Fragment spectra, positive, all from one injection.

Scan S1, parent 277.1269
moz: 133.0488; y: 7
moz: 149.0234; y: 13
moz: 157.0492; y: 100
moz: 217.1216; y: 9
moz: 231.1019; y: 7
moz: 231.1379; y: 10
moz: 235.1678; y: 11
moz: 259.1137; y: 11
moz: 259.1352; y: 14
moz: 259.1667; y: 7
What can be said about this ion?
Likely Triethyl citrate, CCOC(=O)CC(O)(CC(=O)OCC)C(=O)OCC or a close isomer (C12H20O7, [M+H]+). Estimated probability 0.76. Observed at 2.8 min.
Structure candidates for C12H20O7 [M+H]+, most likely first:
- 29% Triethyl citrate, CCOC(=O)CC(O)(CC(=O)OCC)C(=O)OCC
- 3% diethyl 3-hydroxy-3-(2-methoxyacetyl)pentanedioate, CCOC(=O)CC(O)(CC(=O)OCC)C(=O)COC
- 68% none of these
Fragment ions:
- m/z 157.0492 C7H9O4+
- m/z 149.0234 C8H5O3+
- m/z 133.0488 C5H9O4+

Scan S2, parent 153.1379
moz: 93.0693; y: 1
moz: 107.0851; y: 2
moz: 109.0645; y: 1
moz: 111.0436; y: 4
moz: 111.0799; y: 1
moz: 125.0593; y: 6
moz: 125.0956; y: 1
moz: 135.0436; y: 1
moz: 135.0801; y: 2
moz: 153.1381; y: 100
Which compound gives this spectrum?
Best ion formula, uncertain: C9H17N2+. The call may need more than this one scan. Observed at 2.8 min.

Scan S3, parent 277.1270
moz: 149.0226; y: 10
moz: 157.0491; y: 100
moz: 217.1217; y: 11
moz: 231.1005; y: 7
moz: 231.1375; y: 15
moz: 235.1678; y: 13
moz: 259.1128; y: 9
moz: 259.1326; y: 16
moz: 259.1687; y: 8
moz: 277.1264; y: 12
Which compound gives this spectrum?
Likely Triethyl citrate, CCOC(=O)CC(O)(CC(=O)OCC)C(=O)OCC or a close isomer (C12H20O7, [M+H]+). Estimated probability 0.77. Observed at 2.7 min.
Structure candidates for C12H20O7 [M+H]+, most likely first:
- 30% Triethyl citrate, CCOC(=O)CC(O)(CC(=O)OCC)C(=O)OCC
- 3% diethyl 3-hydroxy-3-(2-methoxyacetyl)pentanedioate, CCOC(=O)CC(O)(CC(=O)OCC)C(=O)COC
- 67% none of these
Fragment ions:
- m/z 277.1264 precursor
- m/z 157.0491 C7H9O4+
- m/z 149.0226 C8H5O3+

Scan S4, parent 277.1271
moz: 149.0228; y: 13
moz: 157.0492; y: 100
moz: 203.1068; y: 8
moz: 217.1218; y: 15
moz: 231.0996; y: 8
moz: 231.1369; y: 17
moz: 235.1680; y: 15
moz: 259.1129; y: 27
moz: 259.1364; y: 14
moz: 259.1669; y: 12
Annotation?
Tentatively Triethyl citrate, CCOC(=O)CC(O)(CC(=O)OCC)C(=O)OCC or a related isomer (C12H20O7, [M+H]+). Estimated probability 0.69. Observed at 2.4 min.
Structure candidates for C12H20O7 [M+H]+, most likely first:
- 26% Triethyl citrate, CCOC(=O)CC(O)(CC(=O)OCC)C(=O)OCC
- 74% none of these
Fragment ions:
- m/z 157.0492 C7H9O4+
- m/z 149.0228 C8H5O3+

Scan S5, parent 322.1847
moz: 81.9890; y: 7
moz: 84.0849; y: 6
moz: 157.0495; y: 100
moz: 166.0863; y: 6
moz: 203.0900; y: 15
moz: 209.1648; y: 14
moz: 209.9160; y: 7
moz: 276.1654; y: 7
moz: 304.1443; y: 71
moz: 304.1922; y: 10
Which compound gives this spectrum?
Best ion formula, uncertain: C14H28NO7+. The call may need more than this one scan. Estimated probability 0.59. Observed at 3.0 min.
Fragment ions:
- m/z 203.0900 C9H15O5+
- m/z 166.0863 C9H12NO2+
- m/z 157.0495 C7H9O4+

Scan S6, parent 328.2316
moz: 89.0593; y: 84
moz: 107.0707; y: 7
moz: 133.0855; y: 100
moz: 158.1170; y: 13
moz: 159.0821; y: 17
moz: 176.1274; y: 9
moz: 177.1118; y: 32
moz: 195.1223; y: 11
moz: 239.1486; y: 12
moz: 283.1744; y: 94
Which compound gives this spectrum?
Tentatively CCOCCOCCOCCOCCOCCOCCO (C14H30O7, [M+NH4]+). Likely class: Organooxygen compounds. Estimated probability 0.61. Observed at 2.5 min.
Structure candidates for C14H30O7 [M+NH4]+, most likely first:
- 61% CCOCCOCCOCCOCCOCCOCCO
- 39% none of these
Fragment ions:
- m/z 283.1744 C12H27O7+
- m/z 239.1486 C10H23O6+
- m/z 195.1223 C8H19O5+
- m/z 177.1118 C8H17O4+
- m/z 176.1274 C8H18NO3+
- m/z 158.1170 C8H16NO2+
- m/z 133.0855 C6H13O3+
- m/z 107.0707 C4H11O3+
- m/z 89.0593 C4H9O2+

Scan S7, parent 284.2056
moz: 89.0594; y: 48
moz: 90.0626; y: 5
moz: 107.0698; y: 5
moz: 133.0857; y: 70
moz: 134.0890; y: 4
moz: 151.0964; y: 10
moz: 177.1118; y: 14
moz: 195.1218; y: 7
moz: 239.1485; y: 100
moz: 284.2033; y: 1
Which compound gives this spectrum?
Tentatively 3,6,9,12,15-Pentaoxaheptadecan-1-ol, CCOCCOCCOCCOCCOCCO (C12H26O6, [M+NH4]+). Likely class: Organooxygen compounds. Estimated probability 0.55. Observed at 2.5 min.
Structure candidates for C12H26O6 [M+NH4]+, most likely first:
- 55% 3,6,9,12,15-Pentaoxaheptadecan-1-ol, CCOCCOCCOCCOCCOCCO
- 45% none of these
Fragment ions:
- m/z 284.2033 precursor
- m/z 239.1485 C10H23O6+
- m/z 195.1218 C8H19O5+
- m/z 151.0964 C6H15O4+
- m/z 133.0857 C6H13O3+
- m/z 107.0698 C4H11O3+
- m/z 89.0594 C4H9O2+

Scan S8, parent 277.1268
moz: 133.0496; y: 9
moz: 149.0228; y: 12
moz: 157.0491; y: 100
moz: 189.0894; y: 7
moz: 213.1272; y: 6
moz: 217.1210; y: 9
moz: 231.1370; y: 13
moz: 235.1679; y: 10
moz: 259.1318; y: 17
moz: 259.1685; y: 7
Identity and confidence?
Likely Triethyl citrate, CCOC(=O)CC(O)(CC(=O)OCC)C(=O)OCC or a close isomer (C12H20O7, [M+H]+). Estimated probability 0.77. Observed at 3.2 min.
Structure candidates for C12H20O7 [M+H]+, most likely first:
- 30% Triethyl citrate, CCOC(=O)CC(O)(CC(=O)OCC)C(=O)OCC
- 3% diethyl 3-hydroxy-3-(2-methoxyacetyl)pentanedioate, CCOC(=O)CC(O)(CC(=O)OCC)C(=O)COC
- 67% none of these
Fragment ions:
- m/z 157.0491 C7H9O4+
- m/z 149.0228 C8H5O3+
- m/z 133.0496 C5H9O4+

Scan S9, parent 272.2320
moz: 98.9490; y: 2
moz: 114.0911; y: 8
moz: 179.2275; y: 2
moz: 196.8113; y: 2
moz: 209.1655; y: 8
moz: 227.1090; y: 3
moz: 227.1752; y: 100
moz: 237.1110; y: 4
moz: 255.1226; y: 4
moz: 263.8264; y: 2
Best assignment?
Mass differences fit C2H7N to 227.1752. Small ions: 114.0911 C6H12NO+. Formula candidates: C14H30N3O2+ (45% of fragment height). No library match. Observed at 2.5 min.

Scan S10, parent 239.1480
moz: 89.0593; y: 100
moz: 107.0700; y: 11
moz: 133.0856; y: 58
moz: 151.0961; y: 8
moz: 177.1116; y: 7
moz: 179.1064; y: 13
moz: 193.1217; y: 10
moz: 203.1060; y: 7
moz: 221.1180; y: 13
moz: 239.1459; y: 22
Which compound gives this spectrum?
[M+H]+ of C10H22O6, probably pentaethylene glycol, OCCOCCOCCOCCOCCO. Likely class: Organooxygen compounds. Estimated probability 0.72. Observed at 2.6 min.
Structure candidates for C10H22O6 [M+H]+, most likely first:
- 72% pentaethylene glycol, OCCOCCOCCOCCOCCO
- 28% none of these
Fragment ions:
- m/z 239.1459 precursor
- m/z 177.1116 C8H17O4+ from *CCOCCOCCOCCO
- m/z 151.0961 C6H15O4+ from *OCCOCCOCCO
- m/z 133.0856 C6H13O3+ from *CCOCCOCCO
- m/z 107.0700 C4H11O3+ from *OCCOCCO
- m/z 89.0593 C4H9O2+ from *CCOCCO

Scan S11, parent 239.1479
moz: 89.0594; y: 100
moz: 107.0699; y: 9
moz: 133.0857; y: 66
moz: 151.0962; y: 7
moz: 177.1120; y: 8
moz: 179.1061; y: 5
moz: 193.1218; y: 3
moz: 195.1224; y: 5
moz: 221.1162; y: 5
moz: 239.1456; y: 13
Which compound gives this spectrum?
[M+H]+ of C10H22O6, probably pentaethylene glycol, OCCOCCOCCOCCOCCO. Likely class: Organooxygen compounds. Estimated probability 0.75. Observed at 2.6 min.
Structure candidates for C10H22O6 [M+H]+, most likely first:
- 75% pentaethylene glycol, OCCOCCOCCOCCOCCO
- 25% none of these
Fragment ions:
- m/z 239.1456 precursor
- m/z 195.1224 C8H19O5+
- m/z 177.1120 C8H17O4+ from *CCOCCOCCOCCO
- m/z 151.0962 C6H15O4+ from *OCCOCCOCCO
- m/z 133.0857 C6H13O3+ from *CCOCCOCCO
- m/z 107.0699 C4H11O3+ from *OCCOCCO
- m/z 89.0594 C4H9O2+ from *CCOCCO

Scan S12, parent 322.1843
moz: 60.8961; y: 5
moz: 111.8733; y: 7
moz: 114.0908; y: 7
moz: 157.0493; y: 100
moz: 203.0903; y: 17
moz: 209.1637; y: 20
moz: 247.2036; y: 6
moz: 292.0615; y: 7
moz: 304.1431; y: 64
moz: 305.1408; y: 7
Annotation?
Small ions: 114.0908 C6H12NO+. Formula: undetermined. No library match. Observed at 2.9 min.

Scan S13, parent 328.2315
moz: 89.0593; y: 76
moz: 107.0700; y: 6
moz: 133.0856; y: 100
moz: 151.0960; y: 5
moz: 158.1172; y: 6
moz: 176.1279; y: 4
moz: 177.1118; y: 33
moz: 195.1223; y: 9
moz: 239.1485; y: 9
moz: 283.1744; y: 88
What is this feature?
Tentatively CCOCCOCCOCCOCCOCCOCCO (C14H30O7, [M+NH4]+). Likely class: Organooxygen compounds. Estimated probability 0.63. Observed at 2.7 min.
Structure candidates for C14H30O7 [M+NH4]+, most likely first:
- 63% CCOCCOCCOCCOCCOCCOCCO
- 37% none of these
Fragment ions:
- m/z 283.1744 C12H27O7+
- m/z 239.1485 C10H23O6+
- m/z 195.1223 C8H19O5+
- m/z 177.1118 C8H17O4+
- m/z 176.1279 C8H18NO3+
- m/z 158.1172 C8H16NO2+
- m/z 151.0960 C6H15O4+
- m/z 133.0856 C6H13O3+
- m/z 107.0700 C4H11O3+
- m/z 89.0593 C4H9O2+

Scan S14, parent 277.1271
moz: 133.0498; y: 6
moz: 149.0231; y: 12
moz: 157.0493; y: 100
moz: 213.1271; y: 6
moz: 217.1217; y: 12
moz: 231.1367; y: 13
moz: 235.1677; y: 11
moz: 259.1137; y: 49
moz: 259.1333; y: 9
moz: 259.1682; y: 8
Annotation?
Tentatively Triethyl citrate, CCOC(=O)CC(O)(CC(=O)OCC)C(=O)OCC or a related isomer (C12H20O7, [M+H]+). Estimated probability 0.69. Observed at 2.2 min.
Structure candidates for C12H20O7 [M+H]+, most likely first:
- 26% Triethyl citrate, CCOC(=O)CC(O)(CC(=O)OCC)C(=O)OCC
- 74% none of these
Fragment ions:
- m/z 157.0493 C7H9O4+
- m/z 149.0231 C8H5O3+
- m/z 133.0498 C5H9O4+

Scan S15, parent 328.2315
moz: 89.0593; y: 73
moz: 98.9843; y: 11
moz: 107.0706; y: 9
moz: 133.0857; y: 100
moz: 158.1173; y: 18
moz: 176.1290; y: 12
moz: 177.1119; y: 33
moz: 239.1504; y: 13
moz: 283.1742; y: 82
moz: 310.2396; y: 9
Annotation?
Tentatively CCOCCOCCOCCOCCOCCOCCO (C14H30O7, [M+NH4]+). Likely class: Organooxygen compounds. Estimated probability 0.60. Observed at 2.3 min.
Structure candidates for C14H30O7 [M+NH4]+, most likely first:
- 60% CCOCCOCCOCCOCCOCCOCCO
- 40% none of these
Fragment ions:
- m/z 283.1742 C12H27O7+
- m/z 177.1119 C8H17O4+
- m/z 158.1173 C8H16NO2+
- m/z 133.0857 C6H13O3+
- m/z 107.0706 C4H11O3+
- m/z 89.0593 C4H9O2+

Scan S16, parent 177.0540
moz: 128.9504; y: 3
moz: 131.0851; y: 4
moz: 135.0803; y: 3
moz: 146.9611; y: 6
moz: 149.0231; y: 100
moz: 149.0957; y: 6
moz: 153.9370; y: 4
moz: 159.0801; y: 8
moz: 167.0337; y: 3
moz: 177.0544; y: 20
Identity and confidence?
Best ion formula, uncertain: C10H9O3+. Estimated probability 0.57. Observed at 2.3 min.
Structure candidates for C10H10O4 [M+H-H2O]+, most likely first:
- 12% Monoethyl phthalate, CCOC(=O)c1ccccc1C(=O)O
- 88% none of these
Fragment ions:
- m/z 177.0544 precursor
- m/z 149.0231 C8H5O3+

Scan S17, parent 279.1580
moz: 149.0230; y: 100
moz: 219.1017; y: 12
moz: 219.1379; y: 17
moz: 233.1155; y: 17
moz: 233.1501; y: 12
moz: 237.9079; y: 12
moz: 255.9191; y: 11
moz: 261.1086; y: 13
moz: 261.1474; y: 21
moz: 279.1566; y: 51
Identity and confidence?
Mass differences fit H2O to 261.1474, C2H6O to 233.1155, C2H4O2 to 219.1379. Formula candidates: C16H23O4+ (36% of fragment height). If right, neutral C16H22O4, [M+H]+. Under C16H23O4+: main product ions: 261.1474 C16H21O3+, 233.1155 C14H17O3+, 219.1379 C14H19O2+, 219.1017 C13H15O3+, 149.0230 C8H5O3+. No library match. Observed at 2.6 min.

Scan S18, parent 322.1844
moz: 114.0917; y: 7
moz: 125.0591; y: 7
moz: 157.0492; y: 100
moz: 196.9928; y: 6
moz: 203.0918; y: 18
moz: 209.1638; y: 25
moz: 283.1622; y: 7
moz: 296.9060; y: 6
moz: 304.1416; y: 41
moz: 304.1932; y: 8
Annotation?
Small ions: 125.0591 C7H9O2+. Formula: undetermined. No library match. Observed at 2.8 min.

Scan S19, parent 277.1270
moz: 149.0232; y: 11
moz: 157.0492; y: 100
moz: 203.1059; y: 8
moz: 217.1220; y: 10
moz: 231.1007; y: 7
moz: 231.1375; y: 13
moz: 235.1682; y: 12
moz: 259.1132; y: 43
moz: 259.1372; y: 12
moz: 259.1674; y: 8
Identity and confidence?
Tentatively Triethyl citrate, CCOC(=O)CC(O)(CC(=O)OCC)C(=O)OCC or a related isomer (C12H20O7, [M+H]+). Estimated probability 0.69. Observed at 2.2 min.
Structure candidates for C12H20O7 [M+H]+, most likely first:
- 26% Triethyl citrate, CCOC(=O)CC(O)(CC(=O)OCC)C(=O)OCC
- 74% none of these
Fragment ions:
- m/z 157.0492 C7H9O4+
- m/z 149.0232 C8H5O3+

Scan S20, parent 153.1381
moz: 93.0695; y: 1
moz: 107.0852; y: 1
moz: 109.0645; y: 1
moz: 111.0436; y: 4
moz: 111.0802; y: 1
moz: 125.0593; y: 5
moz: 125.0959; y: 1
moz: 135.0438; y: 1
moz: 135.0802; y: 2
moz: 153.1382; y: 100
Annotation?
Best ion formula, uncertain: C9H17N2+. The call may need more than this one scan. Observed at 2.6 min.

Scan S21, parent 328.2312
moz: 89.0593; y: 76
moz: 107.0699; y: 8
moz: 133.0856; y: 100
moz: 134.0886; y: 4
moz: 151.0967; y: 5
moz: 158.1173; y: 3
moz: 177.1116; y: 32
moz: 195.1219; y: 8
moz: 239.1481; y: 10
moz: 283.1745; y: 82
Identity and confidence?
Tentatively CCOCCOCCOCCOCCOCCOCCO (C14H30O7, [M+NH4]+). Likely class: Organooxygen compounds. Estimated probability 0.63. Observed at 3.2 min.
Structure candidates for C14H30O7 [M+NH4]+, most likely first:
- 63% CCOCCOCCOCCOCCOCCOCCO
- 37% none of these
Fragment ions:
- m/z 283.1745 C12H27O7+
- m/z 239.1481 C10H23O6+
- m/z 195.1219 C8H19O5+
- m/z 177.1116 C8H17O4+
- m/z 151.0967 C6H15O4+
- m/z 133.0856 C6H13O3+
- m/z 107.0699 C4H11O3+
- m/z 89.0593 C4H9O2+

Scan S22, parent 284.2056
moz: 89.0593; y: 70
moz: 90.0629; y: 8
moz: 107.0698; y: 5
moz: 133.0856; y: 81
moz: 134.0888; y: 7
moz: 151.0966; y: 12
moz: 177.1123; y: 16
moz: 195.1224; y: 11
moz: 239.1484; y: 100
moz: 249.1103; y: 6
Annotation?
Tentatively 3,6,9,12,15-Pentaoxaheptadecan-1-ol, CCOCCOCCOCCOCCOCCO (C12H26O6, [M+NH4]+). Likely class: Organooxygen compounds. Estimated probability 0.54. Observed at 2.2 min.
Structure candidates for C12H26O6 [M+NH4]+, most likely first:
- 54% 3,6,9,12,15-Pentaoxaheptadecan-1-ol, CCOCCOCCOCCOCCOCCO
- 46% none of these
Fragment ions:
- m/z 239.1484 C10H23O6+
- m/z 195.1224 C8H19O5+
- m/z 151.0966 C6H15O4+
- m/z 133.0856 C6H13O3+
- m/z 107.0698 C4H11O3+
- m/z 89.0593 C4H9O2+

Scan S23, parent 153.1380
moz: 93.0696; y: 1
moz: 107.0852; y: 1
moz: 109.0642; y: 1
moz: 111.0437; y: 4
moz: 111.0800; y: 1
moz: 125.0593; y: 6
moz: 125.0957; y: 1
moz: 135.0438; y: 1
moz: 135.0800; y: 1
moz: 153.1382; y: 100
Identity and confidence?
Best ion formula, uncertain: C9H17N2+. The call may need more than this one scan. Observed at 2.8 min.

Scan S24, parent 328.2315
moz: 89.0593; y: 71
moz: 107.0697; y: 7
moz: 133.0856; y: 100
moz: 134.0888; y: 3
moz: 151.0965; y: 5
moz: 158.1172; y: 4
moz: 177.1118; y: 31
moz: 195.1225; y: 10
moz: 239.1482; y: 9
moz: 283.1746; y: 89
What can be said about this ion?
Tentatively CCOCCOCCOCCOCCOCCOCCO (C14H30O7, [M+NH4]+). Likely class: Organooxygen compounds. Estimated probability 0.63. Observed at 3.0 min.
Structure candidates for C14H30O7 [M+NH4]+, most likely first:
- 63% CCOCCOCCOCCOCCOCCOCCO
- 37% none of these
Fragment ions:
- m/z 283.1746 C12H27O7+
- m/z 239.1482 C10H23O6+
- m/z 195.1225 C8H19O5+
- m/z 177.1118 C8H17O4+
- m/z 151.0965 C6H15O4+
- m/z 133.0856 C6H13O3+
- m/z 107.0697 C4H11O3+
- m/z 89.0593 C4H9O2+

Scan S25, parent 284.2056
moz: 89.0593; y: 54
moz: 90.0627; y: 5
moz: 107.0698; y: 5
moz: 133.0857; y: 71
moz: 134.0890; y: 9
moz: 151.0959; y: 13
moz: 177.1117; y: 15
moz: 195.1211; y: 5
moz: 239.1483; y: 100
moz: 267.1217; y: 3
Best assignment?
Tentatively 3,6,9,12,15-Pentaoxaheptadecan-1-ol, CCOCCOCCOCCOCCOCCO (C12H26O6, [M+NH4]+). Likely class: Organooxygen compounds. Estimated probability 0.55. Observed at 2.2 min.
Structure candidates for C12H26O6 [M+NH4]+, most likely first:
- 55% 3,6,9,12,15-Pentaoxaheptadecan-1-ol, CCOCCOCCOCCOCCOCCO
- 45% none of these
Fragment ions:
- m/z 239.1483 C10H23O6+
- m/z 151.0959 C6H15O4+
- m/z 133.0857 C6H13O3+
- m/z 107.0698 C4H11O3+
- m/z 89.0593 C4H9O2+

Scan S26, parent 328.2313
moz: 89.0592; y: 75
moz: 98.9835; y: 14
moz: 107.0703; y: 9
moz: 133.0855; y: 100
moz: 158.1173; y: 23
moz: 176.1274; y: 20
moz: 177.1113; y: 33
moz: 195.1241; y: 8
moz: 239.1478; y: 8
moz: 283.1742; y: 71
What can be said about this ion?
Best ion formula, uncertain: C14H34NO7+. Likely class: Organooxygen compounds. Estimated probability 0.90. Observed at 2.3 min.
Fragment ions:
- m/z 283.1742 C12H27O7+
- m/z 239.1478 C10H23O6+
- m/z 177.1113 C8H17O4+
- m/z 176.1274 C8H18NO3+
- m/z 158.1173 C8H16NO2+
- m/z 133.0855 C6H13O3+
- m/z 107.0703 C4H11O3+
- m/z 89.0592 C4H9O2+

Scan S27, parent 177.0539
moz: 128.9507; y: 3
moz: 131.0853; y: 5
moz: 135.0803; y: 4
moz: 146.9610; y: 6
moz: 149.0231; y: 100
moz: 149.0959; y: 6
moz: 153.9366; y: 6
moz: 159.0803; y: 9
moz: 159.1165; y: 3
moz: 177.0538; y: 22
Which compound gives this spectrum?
Best ion formula, uncertain: C10H9O3+. Estimated probability 0.57. Observed at 2.9 min.
Structure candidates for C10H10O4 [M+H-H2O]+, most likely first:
- 12% Monoethyl phthalate, CCOC(=O)c1ccccc1C(=O)O
- 88% none of these
Fragment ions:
- m/z 177.0538 precursor
- m/z 149.0231 C8H5O3+

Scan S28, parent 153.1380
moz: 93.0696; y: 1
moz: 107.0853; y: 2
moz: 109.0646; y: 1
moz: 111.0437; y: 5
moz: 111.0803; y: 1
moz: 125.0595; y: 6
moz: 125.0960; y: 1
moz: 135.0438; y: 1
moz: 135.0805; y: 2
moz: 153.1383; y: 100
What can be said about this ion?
Best ion formula, uncertain: C9H17N2+. The call may need more than this one scan. Observed at 2.3 min.

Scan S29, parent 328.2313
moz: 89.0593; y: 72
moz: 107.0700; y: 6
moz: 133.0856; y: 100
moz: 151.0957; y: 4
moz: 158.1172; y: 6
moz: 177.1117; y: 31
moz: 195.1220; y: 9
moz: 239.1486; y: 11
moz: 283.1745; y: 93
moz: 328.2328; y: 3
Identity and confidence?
Tentatively CCOCCOCCOCCOCCOCCOCCO (C14H30O7, [M+NH4]+). Likely class: Organooxygen compounds. Estimated probability 0.63. Observed at 2.8 min.
Structure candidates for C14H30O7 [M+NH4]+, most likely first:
- 63% CCOCCOCCOCCOCCOCCOCCO
- 37% none of these
Fragment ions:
- m/z 328.2328 precursor
- m/z 283.1745 C12H27O7+
- m/z 239.1486 C10H23O6+
- m/z 195.1220 C8H19O5+
- m/z 177.1117 C8H17O4+
- m/z 158.1172 C8H16NO2+
- m/z 151.0957 C6H15O4+
- m/z 133.0856 C6H13O3+
- m/z 107.0700 C4H11O3+
- m/z 89.0593 C4H9O2+

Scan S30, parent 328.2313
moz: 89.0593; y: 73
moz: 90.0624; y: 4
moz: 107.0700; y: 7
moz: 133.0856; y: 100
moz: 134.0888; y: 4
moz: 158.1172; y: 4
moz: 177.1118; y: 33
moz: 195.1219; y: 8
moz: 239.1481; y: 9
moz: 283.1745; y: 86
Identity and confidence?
Tentatively CCOCCOCCOCCOCCOCCOCCO (C14H30O7, [M+NH4]+). Likely class: Organooxygen compounds. Estimated probability 0.63. Observed at 3.1 min.
Structure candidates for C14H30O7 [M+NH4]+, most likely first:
- 63% CCOCCOCCOCCOCCOCCOCCO
- 37% none of these
Fragment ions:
- m/z 283.1745 C12H27O7+
- m/z 239.1481 C10H23O6+
- m/z 195.1219 C8H19O5+
- m/z 177.1118 C8H17O4+
- m/z 133.0856 C6H13O3+
- m/z 107.0700 C4H11O3+
- m/z 89.0593 C4H9O2+

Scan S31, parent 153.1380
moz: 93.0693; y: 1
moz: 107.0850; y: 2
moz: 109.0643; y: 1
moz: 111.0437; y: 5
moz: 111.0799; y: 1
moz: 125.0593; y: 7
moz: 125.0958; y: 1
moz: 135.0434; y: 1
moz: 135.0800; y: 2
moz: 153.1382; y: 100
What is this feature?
Best ion formula, uncertain: C9H17N2+. The call may need more than this one scan. Observed at 2.3 min.

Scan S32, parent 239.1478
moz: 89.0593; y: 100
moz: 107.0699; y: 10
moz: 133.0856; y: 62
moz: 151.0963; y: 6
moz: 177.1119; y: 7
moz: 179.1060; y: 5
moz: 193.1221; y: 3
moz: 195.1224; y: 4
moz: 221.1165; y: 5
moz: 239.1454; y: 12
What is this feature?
[M+H]+ of C10H22O6, probably pentaethylene glycol, OCCOCCOCCOCCOCCO. Likely class: Organooxygen compounds. Estimated probability 0.75. Observed at 2.4 min.
Structure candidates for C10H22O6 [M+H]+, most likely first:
- 75% pentaethylene glycol, OCCOCCOCCOCCOCCO
- 25% none of these
Fragment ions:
- m/z 239.1454 precursor
- m/z 195.1224 C8H19O5+
- m/z 177.1119 C8H17O4+ from *CCOCCOCCOCCO
- m/z 151.0963 C6H15O4+ from *OCCOCCOCCO
- m/z 133.0856 C6H13O3+ from *CCOCCOCCO
- m/z 107.0699 C4H11O3+ from *OCCOCCO
- m/z 89.0593 C4H9O2+ from *CCOCCO

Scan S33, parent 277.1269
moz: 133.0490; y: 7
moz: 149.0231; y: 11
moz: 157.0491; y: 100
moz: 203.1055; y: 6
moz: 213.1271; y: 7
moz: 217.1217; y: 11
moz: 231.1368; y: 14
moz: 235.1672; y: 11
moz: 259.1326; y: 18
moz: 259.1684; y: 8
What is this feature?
Likely Triethyl citrate, CCOC(=O)CC(O)(CC(=O)OCC)C(=O)OCC or a close isomer (C12H20O7, [M+H]+). Estimated probability 0.77. Observed at 3.2 min.
Structure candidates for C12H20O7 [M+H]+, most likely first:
- 30% Triethyl citrate, CCOC(=O)CC(O)(CC(=O)OCC)C(=O)OCC
- 3% diethyl 3-hydroxy-3-(2-methoxyacetyl)pentanedioate, CCOC(=O)CC(O)(CC(=O)OCC)C(=O)COC
- 67% none of these
Fragment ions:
- m/z 157.0491 C7H9O4+
- m/z 149.0231 C8H5O3+
- m/z 133.0490 C5H9O4+

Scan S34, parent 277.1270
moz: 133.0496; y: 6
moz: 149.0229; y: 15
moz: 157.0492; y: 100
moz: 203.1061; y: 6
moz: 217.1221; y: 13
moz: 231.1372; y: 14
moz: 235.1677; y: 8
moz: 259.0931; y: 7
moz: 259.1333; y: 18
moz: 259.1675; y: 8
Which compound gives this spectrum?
Likely Triethyl citrate, CCOC(=O)CC(O)(CC(=O)OCC)C(=O)OCC or a close isomer (C12H20O7, [M+H]+). Estimated probability 0.77. Observed at 3.0 min.
Structure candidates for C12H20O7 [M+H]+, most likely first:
- 30% Triethyl citrate, CCOC(=O)CC(O)(CC(=O)OCC)C(=O)OCC
- 3% diethyl 3-hydroxy-3-(2-methoxyacetyl)pentanedioate, CCOC(=O)CC(O)(CC(=O)OCC)C(=O)COC
- 67% none of these
Fragment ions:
- m/z 157.0492 C7H9O4+
- m/z 149.0229 C8H5O3+
- m/z 133.0496 C5H9O4+

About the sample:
Acquired on: LTQ Orbitrap Elite
Study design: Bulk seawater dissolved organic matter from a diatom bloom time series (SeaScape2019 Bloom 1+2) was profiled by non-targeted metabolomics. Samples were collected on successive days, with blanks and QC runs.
Run type: blank
Dataset: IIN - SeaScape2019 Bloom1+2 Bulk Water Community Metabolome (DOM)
